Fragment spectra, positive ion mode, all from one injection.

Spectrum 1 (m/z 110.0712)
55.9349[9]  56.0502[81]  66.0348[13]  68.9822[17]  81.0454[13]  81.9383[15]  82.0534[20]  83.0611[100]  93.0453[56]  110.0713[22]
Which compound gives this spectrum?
Tentative composition C5H8N3+. This spectrum alone may not be enough to confirm it.
Peaks: 110.0713: C5H8N3+ (precursor); 93.0453: C5H5N2+ (NH3 lost); 83.0611: C4H7N2+ (HCN lost); 81.0454: C4H5N2+ (CH3N lost); 56.0502: C3H6N+ (C2H2N2 lost)

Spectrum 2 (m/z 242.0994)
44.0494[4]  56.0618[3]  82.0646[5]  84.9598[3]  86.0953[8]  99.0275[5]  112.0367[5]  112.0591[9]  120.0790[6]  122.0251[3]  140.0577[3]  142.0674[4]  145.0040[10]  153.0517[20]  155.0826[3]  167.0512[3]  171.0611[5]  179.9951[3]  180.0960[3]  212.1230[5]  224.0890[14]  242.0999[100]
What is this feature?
Tentatively pantothenic acid, CC(C)(CO)C(O)C(=O)NCCC(=O)O (C9H17NO5, [M+Na]+).

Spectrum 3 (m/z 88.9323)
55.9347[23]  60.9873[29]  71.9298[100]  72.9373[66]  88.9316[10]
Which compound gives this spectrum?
Reads as inorganic or metal-containing ion.

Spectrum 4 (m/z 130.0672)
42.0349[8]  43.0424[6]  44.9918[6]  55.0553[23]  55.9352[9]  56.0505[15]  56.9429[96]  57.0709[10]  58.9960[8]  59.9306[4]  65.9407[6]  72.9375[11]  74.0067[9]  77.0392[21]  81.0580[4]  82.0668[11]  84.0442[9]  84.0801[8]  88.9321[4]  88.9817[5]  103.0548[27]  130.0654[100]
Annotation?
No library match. Formula: undetermined. By mass alone: 103.0548 C8H7+, 84.0801 C5H10N+, 77.0392 C6H5+.

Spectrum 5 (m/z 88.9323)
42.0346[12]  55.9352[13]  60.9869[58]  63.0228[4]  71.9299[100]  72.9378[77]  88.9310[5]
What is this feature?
Reads as inorganic or metal-containing ion.

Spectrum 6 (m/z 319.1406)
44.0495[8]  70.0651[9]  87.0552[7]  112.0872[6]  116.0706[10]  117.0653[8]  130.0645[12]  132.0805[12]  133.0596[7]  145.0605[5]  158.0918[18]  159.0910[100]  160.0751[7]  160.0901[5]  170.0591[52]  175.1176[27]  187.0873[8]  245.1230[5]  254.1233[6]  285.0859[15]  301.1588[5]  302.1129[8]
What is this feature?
[M+H]+ of C15H18N4O4; probably Trp-Asn, NC(=O)CC(NC(=O)C(N)Cc1c[nH]c2ccccc12)C(=O)O or a near isomer. Class: Carboxylic acids and derivatives.
Peaks: 302.1129: C15H16N3O4+ (NH3 lost); 170.0591: C11H8NO+; 160.0751: C10H10NO+; 159.0910: C10H11N2+; 158.0918: C6H12N3O2+; 145.0605: C5H9N2O3+; 133.0596: C4H9N2O3+; 132.0805: C9H10N+; 130.0645: C9H8N+; 117.0653: C4H9N2O2+; 116.0706: C5H10NO2+; 112.0872: C5H10N3+; 87.0552: C3H7N2O+; 70.0651: C4H8N+; 44.0495: C2H6N+
Chance of each structure for C15H18N4O4 [M+H]+: Trp-Asn, NC(=O)CC(NC(=O)C(N)Cc1c[nH]c2ccccc12)C(=O)O 0.74; other 0.26

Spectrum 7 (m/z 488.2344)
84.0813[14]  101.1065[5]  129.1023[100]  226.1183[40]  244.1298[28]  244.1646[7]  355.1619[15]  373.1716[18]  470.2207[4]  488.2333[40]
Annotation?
Tentatively Ac-SDKP, CC(=O)NC(CO)C(=O)NC(CC(=O)O)C(=O)NC(CCCCN)C(=O)N1CCCC1C(=O)O or a related isomer (C20H33N5O9, [M+H]+). Class: Polypeptides.
Peaks: 488.2333: C20H34N5O9+ (precursor); 373.1716: C15H25N4O7+; 244.1646: C11H22N3O3+; 226.1183: C10H16N3O3+; 129.1023: C6H13N2O+; 101.1065: C5H13N2+; 84.0813: C5H10N+
Chance of each structure for C20H33N5O9 [M+H]+: Ac-SDKP, CC(=O)NC(CO)C(=O)NC(CC(=O)O)C(=O)NC(CCCCN)C(=O)N1CCCC1C(=O)O 0.63; other 0.37

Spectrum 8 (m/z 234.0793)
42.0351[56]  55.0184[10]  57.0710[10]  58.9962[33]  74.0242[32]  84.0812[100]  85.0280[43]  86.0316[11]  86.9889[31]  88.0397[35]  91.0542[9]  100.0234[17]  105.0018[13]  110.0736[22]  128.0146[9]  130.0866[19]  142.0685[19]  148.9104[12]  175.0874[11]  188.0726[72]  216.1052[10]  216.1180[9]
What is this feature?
Tentative composition C9H16NO4S+. This spectrum alone may not be enough to confirm it.
Peaks: 188.0726: C8H14NO2S+ (CH2O2 lost); 142.0685: C7H12NS+ (C2H4O4 lost); 130.0866: C6H12NO2+; 91.0542: C7H7+; 88.0397: C3H6NO2+; 86.9889: C3H3OS+; 85.0280: C4H5O2+; 84.0812: C5H10N+; 74.0242: C2H4NO2+; 55.0184: C3H3O+
Chance of each structure for C9H15NO4S [M+H]+: CC(C)CC1(C(=O)O)NC(C(=O)O)CS1 (in silico) 0.12; CC(C)CC1NC(C(=O)O)C(C(=O)O)S1 (in silico) 0.03; other 0.85

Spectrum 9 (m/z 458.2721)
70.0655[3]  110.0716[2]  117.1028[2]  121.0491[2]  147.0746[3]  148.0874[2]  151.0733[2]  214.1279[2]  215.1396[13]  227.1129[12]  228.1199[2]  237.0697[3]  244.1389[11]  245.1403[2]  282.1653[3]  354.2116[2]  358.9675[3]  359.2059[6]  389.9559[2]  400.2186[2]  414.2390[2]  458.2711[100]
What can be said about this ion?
Likely formula C19H35N7O6 ([M+H]+, ion C19H36N7O6+). Class: Polypeptides. A better scan would help confirm this.
Peaks: 458.2711: C19H36N7O6+ (precursor); 400.2186: C17H30N5O6+ (C2H6N2 lost); 354.2116: C16H28N5O4+; 244.1389: C9H18N5O3+; 228.1199: C7H14N7O2+; 227.1129: C9H15N4O3+; 215.1396: C10H19N2O3+; 148.0874: C8H10N3+; 121.0491: C4H9O4+; 117.1028: C5H13N2O+; 110.0716: C5H8N3+; 70.0655: C4H8N+
Chance of each structure for C19H35N7O6 [M+H]+: CC(C)C(NC(=O)C1CCCN1C(=O)C(CCCNC(=N)N)NC(=O)C(N)CO)C(=O)O (in silico) 0.18; other 0.82

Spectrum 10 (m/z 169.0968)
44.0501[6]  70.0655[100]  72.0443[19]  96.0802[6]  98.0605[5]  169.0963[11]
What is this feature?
Tentatively Cyclo(-Ala-Pro), CC1N=C(O)C2CCCN2C1=O (C8H12N2O2, [M+H]+). Class: Carboxylic acids and derivatives.
Peaks: 169.0963: C8H13N2O2+ (precursor); 98.0605: C5H8NO+ (C3H5NO lost); 96.0802: C6H10N+ (C2H3NO2 lost); 72.0443: C3H6NO+ (C5H7NO lost); 70.0655: C4H8N+ (C4H5NO2 lost); 44.0501: C2H6N+
Chance of each structure for C8H12N2O2 [M+H]+: Cyclo(-Ala-Pro), CC1N=C(O)C2CCCN2C1=O 0.67; other 0.33

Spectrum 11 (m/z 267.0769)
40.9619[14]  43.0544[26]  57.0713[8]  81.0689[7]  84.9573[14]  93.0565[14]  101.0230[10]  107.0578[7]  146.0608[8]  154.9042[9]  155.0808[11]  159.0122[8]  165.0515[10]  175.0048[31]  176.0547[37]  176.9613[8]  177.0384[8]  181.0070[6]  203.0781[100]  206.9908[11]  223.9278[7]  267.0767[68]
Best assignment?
Tentative composition C10H16N2NaO3S+.
Peaks: 267.0767: C10H16N2NaO3S+ (precursor); 203.0781: C9H12N2NaO2+ (CH4OS lost); 176.0547: C7H9N2NaO2+•; 165.0515: C7H10NaO3+; 155.0808: C7H11N2O2+; 107.0578: C4H8N2Na+; 101.0230: C4H5O3+; 93.0565: C6H7N+•; 81.0689: C6H9+; 43.0544: C3H7+

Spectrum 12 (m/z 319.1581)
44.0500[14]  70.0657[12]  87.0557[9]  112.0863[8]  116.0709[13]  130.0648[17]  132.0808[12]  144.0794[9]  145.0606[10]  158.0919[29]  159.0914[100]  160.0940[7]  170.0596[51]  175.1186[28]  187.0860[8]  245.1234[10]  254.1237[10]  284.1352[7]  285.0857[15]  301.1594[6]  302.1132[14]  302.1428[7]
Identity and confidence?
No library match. Formula: undetermined. By mass alone: 159.0914 C10H11N2+, 132.0808 C9H10N+, 130.0648 C9H8N+, 116.0709 C5H10NO2+, 112.0863 C5H10N3+, 87.0557 C3H7N2O+, 70.0657 C4H8N+, 44.0500 C2H6N+. Commonly read as 159.0914 (tryptophan immonium), 130.0648 (indole methylene), though other structures fit.

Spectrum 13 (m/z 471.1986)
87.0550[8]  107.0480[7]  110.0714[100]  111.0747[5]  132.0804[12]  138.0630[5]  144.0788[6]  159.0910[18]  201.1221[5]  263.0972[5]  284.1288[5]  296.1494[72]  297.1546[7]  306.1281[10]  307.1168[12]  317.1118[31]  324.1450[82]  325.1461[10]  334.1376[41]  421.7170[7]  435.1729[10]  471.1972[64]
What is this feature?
[M+H]+ of C22H26N6O6; probably NC(Cc1cnc[nH]1)C(=O)NC(Cc1c[nH]c2ccccc12)C(=O)NC(CCC(=O)O)C(=O)O or a near isomer. Class: Polypeptides.
Peaks: 471.1972: C22H27N6O6+ (precursor); 317.1118: C16H17N2O5+; 284.1288: C17H18NO3+; 263.0972: C8H15N4O6+; 201.1221: C9H17N2O3+; 159.0910: C10H11N2+; 132.0804: C9H10N+; 110.0714: C5H8N3+; 107.0480: C7H7O+; 87.0550: C3H7N2O+
Chance of each structure for C22H26N6O6 [M+H]+: NC(Cc1cnc[nH]1)C(=O)NC(Cc1c[nH]c2ccccc12)C(=O)NC(CCC(=O)O)C(=O)O 0.73; other 0.27

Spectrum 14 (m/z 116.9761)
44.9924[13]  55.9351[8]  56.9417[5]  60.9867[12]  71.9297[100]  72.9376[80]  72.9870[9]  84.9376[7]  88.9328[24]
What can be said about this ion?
Reads as inorganic or metal-containing ion.

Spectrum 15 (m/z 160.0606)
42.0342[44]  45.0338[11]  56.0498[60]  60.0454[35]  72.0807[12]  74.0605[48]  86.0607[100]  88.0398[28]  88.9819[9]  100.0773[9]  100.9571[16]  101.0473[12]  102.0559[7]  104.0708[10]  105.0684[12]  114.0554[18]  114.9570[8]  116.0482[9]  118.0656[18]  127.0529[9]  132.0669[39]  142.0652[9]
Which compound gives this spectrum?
Tentative composition C6H10NO4+. This spectrum alone may not be enough to confirm it.
Peaks: 114.0554: C5H8NO2+ (CH2O2 lost); 104.0708: C4H10NO2+ (C2O2 lost); 88.0398: C3H6NO2+ (C3H4O2 lost); 86.0607: C4H8NO+ (C2H2O3 lost); 74.0605: C3H8NO+ (C3H2O3 lost); 72.0807: C4H10N+ (C2O4 lost); 56.0498: C3H6N+; 45.0338: C2H5O+; 42.0342: C2H4N+
Chance of each structure: 2-(2-oxomorpholin-4-yl)acetic acid, O=C(O)CN1CCOC(=O)C1 as [M+H]+ 0.23; N-(2-hydroxyethyl)iminodiacetic acid, O=C(O)CN(CCO)CC(=O)O as [M+H-H2O]+ 0.16; 4-(2-hydroxyethyl)morpholine-2,5-dione, O=C1CN(CCO)C(=O)CO1 as [M+H]+ 0.05; other 0.56

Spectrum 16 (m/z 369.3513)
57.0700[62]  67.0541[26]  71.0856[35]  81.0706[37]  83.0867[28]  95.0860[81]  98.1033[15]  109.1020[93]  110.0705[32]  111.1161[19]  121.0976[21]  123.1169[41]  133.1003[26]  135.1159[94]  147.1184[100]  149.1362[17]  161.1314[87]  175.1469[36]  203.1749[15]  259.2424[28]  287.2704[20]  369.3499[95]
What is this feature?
Ion formula C27H45+; adduct and structure open. Class: Steroids and steroid derivatives.
Peaks: 369.3499: C27H45+ (precursor); 259.2424: C19H31+; 175.1469: C13H19+; 161.1314: C12H17+; 135.1159: C10H15+; 133.1003: C10H13+; 123.1169: C9H15+; 111.1161: C8H15+; 95.0860: C7H11+; 81.0706: C6H9+; 71.0856: C5H11+; 67.0541: C5H7+; 57.0700: C4H9+
Chance of each structure: Cholestan-3-One, CC(C)CCCC(C)C1CCC2C3CCC4CC(=O)CCC4(C)C3CCC12C as [M+H-H2O]+ 0.18; 5-beta-cholestan-3-beta,6-beta-diol, CC(C)CCCC(C)C1CCC2C3CC(O)C4CC(O)CCC4(C)C3CCC12C as [M+H-2H2O]+ 0.07; 5beta-cholestane-3alpha,7alpha-diol, CC(C)CCCC(C)C1CCC2C3C(O)CC4CC(O)CCC4(C)C3CCC12C as [M+H-2H2O]+ 0.06; 5alpha-Hydroxycholesterol, CC(C)CCCC(C)C1CCC2C3CCC4(O)CC(O)CCC4(C)C3CCC12C as [M+H-2H2O]+ 0.06; CC(C)CCCC(C)C1CCC2C3CCC4CC(O)CC(O)C4(C)C3CCC12C as [M+H-2H2O]+ 0.05; other 0.58

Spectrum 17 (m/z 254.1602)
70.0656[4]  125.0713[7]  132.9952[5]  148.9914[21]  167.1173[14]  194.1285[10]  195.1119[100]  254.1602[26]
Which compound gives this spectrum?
Tentatively Verpacamide A, NC(N)=NCCCC1NC(=O)C2CCCN2C1=O or a related isomer (C11H19N5O2, [M+H]+). Class: Carboxylic acids and derivatives.
Peaks: 254.1602: C11H20N5O2+ (precursor); 195.1119: C10H15N2O2+ (CH5N3 lost); 194.1285: C10H16N3O+ (CH4N2O lost); 167.1173: C9H15N2O+ (C2H5N3O lost); 125.0713: C6H9N2O+; 70.0656: C4H8N+
Chance of each structure for C11H19N5O2 [M+H]+: Verpacamide A, NC(N)=NCCCC1NC(=O)C2CCCN2C1=O 0.58; other 0.42

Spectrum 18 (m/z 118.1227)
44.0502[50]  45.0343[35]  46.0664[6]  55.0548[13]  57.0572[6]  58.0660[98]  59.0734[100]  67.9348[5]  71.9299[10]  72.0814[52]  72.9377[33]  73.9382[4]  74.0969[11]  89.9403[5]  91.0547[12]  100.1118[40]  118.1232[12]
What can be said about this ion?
Tentatively N,N-Diethylethanolamine, CCN(CC)CCO (C6H15NO, [M+H]+). This spectrum alone may not be enough to confirm it.
Peaks: 118.1232: C6H16NO+ (precursor); 100.1118: C6H14N+ (H2O lost); 74.0969: C4H12N+ (C2H4O lost); 72.0814: C4H10N+ (C2H6O lost); 58.0660: C3H8N+ (C3H8O lost); 55.0548: C4H7+ (C2H9NO lost); 45.0343: C2H5O+ (C4H11N lost); 44.0502: C2H6N+ (C4H10O lost)
Chance of each structure for C6H15NO [M+H]+: N,N-Diethylethanolamine, CCN(CC)CCO 0.55; other 0.45

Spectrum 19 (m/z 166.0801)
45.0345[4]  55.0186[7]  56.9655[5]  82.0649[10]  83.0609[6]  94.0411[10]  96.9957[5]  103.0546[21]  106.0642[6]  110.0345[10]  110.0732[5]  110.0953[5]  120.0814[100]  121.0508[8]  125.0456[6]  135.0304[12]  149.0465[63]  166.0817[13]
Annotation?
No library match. Formula: undetermined.

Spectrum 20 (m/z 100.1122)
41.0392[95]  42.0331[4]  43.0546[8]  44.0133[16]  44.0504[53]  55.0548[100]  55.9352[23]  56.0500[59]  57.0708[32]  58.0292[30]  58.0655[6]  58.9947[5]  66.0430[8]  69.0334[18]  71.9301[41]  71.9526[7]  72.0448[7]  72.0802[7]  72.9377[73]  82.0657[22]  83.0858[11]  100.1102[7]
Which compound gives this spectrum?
Likely formula C6H13N ([M+H]+, ion C6H14N+).

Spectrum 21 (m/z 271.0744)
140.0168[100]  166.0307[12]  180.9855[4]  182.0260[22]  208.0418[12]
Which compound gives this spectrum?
[M+H]+ of C11H14N2O4S, probably 3-(Cystein-S-yl)paracetamol, CC(=O)Nc1ccc(O)c(SCC(N)C(=O)O)c1. Class: Carboxylic acids and derivatives.
Peaks: 208.0418: C10H10NO2S+ (CH5NO2 lost); 182.0260: C8H8NO2S+ from *Sc1cc(NC(C)=O)ccc1O; 140.0168: C6H6NOS+
Chance of each structure for C11H14N2O4S [M+H]+: 3-(Cystein-S-yl)paracetamol, CC(=O)Nc1ccc(O)c(SCC(N)C(=O)O)c1 0.72; other 0.28

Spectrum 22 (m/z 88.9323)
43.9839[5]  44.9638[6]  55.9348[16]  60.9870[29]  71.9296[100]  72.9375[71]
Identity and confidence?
Reads as inorganic or metal-containing ion.

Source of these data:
Sample origin: Homo sapiens
Instrument: 6545 Q-TOF LC/MS
Study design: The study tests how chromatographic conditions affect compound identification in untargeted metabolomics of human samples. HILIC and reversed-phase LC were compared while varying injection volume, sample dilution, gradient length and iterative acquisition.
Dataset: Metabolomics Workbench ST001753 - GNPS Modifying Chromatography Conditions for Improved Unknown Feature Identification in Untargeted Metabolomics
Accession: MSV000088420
